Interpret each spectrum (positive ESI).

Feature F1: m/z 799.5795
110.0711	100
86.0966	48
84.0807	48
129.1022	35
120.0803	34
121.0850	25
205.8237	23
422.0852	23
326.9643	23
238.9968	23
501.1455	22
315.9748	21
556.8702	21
Fragments with one fitting formula: 129.1022 C6H13N2O+, 120.0803 C8H10N+, 110.0711 C5H8N3+, 86.0966 C5H12N+, 84.0807 C5H10N+. Commonly read as 120.0803 (phenylalanine immonium), 110.0711 (histidine immonium), 86.0966 (leucine or isoleucine immonium), though other structures fit. Formula: undetermined. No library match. Eluted at 12.5 min. Collision energy 50.

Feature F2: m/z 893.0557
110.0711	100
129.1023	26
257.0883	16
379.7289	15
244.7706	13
Fragments with one fitting formula: 129.1023 C6H13N2O+, 110.0711 C5H8N3+. Commonly read as 110.0711 (histidine immonium), though other structures fit. Formula: undetermined. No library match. The spectrum may be mixed. Eluted at 12.5 min. Collision energy 50.

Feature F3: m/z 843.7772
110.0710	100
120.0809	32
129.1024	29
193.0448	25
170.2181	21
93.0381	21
Fragments with one fitting formula: 129.1024 C6H13N2O+, 120.0809 C8H10N+, 110.0710 C5H8N3+. Commonly read as 120.0809 (phenylalanine immonium), 110.0710 (histidine immonium), though other structures fit. Formula: undetermined. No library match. The spectrum may be mixed. Eluted at 12.5 min. Collision energy 50.

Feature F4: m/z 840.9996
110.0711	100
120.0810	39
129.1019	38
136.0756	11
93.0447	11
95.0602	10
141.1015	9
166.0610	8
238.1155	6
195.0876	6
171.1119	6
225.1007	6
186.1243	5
Fragments with one fitting formula: 136.0756 C8H10NO+, 129.1019 C6H13N2O+, 120.0810 C8H10N+, 110.0711 C5H8N3+, 95.0602 C5H7N2+, 93.0447 C5H5N2+. Commonly read as 120.0810 (phenylalanine immonium), 110.0711 (histidine immonium), though other structures fit. Formula: undetermined. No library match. The spectrum may be mixed. Eluted at 12.5 min. Collision energy 50.

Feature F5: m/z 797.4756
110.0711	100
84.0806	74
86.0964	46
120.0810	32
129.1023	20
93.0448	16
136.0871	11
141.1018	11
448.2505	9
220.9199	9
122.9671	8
Fragments with one fitting formula: 141.1018 C7H13N2O+, 136.0871 C7H10N3+, 129.1023 C6H13N2O+, 120.0810 C8H10N+, 110.0711 C5H8N3+, 93.0448 C5H5N2+, 86.0964 C5H12N+, 84.0806 C5H10N+. Commonly read as 120.0810 (phenylalanine immonium), 110.0711 (histidine immonium), 86.0964 (leucine or isoleucine immonium), though other structures fit. Formula: undetermined. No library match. The spectrum may be mixed. Eluted at 12.6 min. Collision energy 50.

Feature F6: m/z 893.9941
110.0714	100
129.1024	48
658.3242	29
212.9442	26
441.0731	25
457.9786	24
Fragments with one fitting formula: 129.1024 C6H13N2O+, 110.0714 C5H8N3+. Commonly read as 110.0714 (histidine immonium), though other structures fit. Formula: undetermined. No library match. The spectrum may be mixed. Eluted at 12.6 min. Collision energy 50.

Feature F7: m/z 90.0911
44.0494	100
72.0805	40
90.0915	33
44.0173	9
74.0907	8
[M+H]+ of C4H11NO, probably Dimethylethanolamine, CN(C)CCO. The spectrum may be mixed. Eluted at 12.6 min. Collision energy 50.
Structure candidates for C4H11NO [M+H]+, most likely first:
- Dimethylethanolamine, CN(C)CCO 76%
- 2-(ethylamino)ethanol, CCNCCO 3%
- other 21%
Peaks:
- 44.0494 = C2H6N+ (loss of C2H6O)
- 72.0805 = C4H10N+ (loss of H2O)
- 90.0915 = C4H12NO+ precursor

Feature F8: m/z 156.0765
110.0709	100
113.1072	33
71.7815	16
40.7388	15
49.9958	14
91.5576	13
C6H10N3O2+; most likely C6H9N3O2 as [M+H]+. No structure assigned. The spectrum may be mixed. Eluted at 12.6 min. Collision energy 50.
Structure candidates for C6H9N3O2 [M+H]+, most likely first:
- histidine, NC(Cc1c[nH]cn1)C(=O)O 37%
- other 63%
Peaks:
- 110.0709 = C5H8N3+ (loss of CH2O2)

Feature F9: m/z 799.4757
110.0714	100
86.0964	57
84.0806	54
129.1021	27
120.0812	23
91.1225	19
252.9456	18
Fragments with one fitting formula: 129.1021 C6H13N2O+, 110.0714 C5H8N3+, 86.0964 C5H12N+, 84.0806 C5H10N+. Commonly read as 110.0714 (histidine immonium), 86.0964 (leucine or isoleucine immonium), 84.0806 (lysine or pipecolate immonium), though other structures fit. Formula: undetermined. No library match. The spectrum may be mixed. Eluted at 12.6 min. Collision energy 50.

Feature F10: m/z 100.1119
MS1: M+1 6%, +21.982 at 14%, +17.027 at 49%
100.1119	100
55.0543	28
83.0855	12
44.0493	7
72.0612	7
C6H14N+; most likely C6H13N as [M+H]+. No structure assigned. Eluted at 12.7 min. Collision energy 50.
Structure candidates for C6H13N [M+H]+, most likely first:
- Cyclohexylamine, NC1CCCCC1 18%
- Hexamethyleneimine, C1CCCNCC1 4%
- other 78%
Peaks:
- 44.0493 = C2H6N+ (loss of C4H8)
- 55.0543 = C4H7+ (loss of C2H7N)
- 83.0855 = C6H11+ (loss of NH3)
- 100.1119 = C6H14N+ precursor

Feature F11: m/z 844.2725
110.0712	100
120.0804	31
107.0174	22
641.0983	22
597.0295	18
Fragments with one fitting formula: 120.0804 C8H10N+, 110.0712 C5H8N3+. Commonly read as 120.0804 (phenylalanine immonium), 110.0712 (histidine immonium), though other structures fit. Formula: undetermined. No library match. The spectrum may be mixed. Eluted at 12.7 min. Collision energy 50.

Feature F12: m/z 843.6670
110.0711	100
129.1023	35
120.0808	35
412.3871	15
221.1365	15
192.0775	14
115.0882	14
Fragments with one fitting formula: 129.1023 C6H13N2O+, 120.0808 C8H10N+, 110.0711 C5H8N3+. Commonly read as 120.0808 (phenylalanine immonium), 110.0711 (histidine immonium), though other structures fit. Formula: undetermined. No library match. The spectrum may be mixed. Eluted at 12.7 min. Collision energy 50.

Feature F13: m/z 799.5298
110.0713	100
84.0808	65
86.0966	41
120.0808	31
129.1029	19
Fragments with one fitting formula: 120.0808 C8H10N+, 110.0713 C5H8N3+, 86.0966 C5H12N+, 84.0808 C5H10N+. Commonly read as 120.0808 (phenylalanine immonium), 110.0713 (histidine immonium), 86.0966 (leucine or isoleucine immonium), though other structures fit. Formula: undetermined. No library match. Eluted at 12.7 min. Collision energy 50.

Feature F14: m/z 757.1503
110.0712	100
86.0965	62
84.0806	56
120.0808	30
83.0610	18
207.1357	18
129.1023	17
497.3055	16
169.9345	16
Fragments with one fitting formula: 129.1023 C6H13N2O+, 120.0808 C8H10N+, 110.0712 C5H8N3+, 86.0965 C5H12N+, 84.0806 C5H10N+. Commonly read as 120.0808 (phenylalanine immonium), 110.0712 (histidine immonium), 86.0965 (leucine or isoleucine immonium), though other structures fit. Formula: undetermined. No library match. The spectrum may be mixed. Eluted at 12.7 min. Collision energy 50.

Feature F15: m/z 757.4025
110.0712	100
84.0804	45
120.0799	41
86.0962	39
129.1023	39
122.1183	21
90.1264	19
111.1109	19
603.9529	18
Fragments with one fitting formula: 129.1023 C6H13N2O+, 110.0712 C5H8N3+, 86.0962 C5H12N+, 84.0804 C5H10N+. Commonly read as 110.0712 (histidine immonium), 86.0962 (leucine or isoleucine immonium), 84.0804 (lysine or pipecolate immonium), though other structures fit. Formula: undetermined. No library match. The spectrum may be mixed. Eluted at 12.7 min. Collision energy 50.

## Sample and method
Organism: Homo sapiens (uninfected)
Mass spectrometer: Thermo Orbitrap Exploris 240
Dose: 41 µM
Time: 8 h
Health: uninfected
Material: red blood cells
Run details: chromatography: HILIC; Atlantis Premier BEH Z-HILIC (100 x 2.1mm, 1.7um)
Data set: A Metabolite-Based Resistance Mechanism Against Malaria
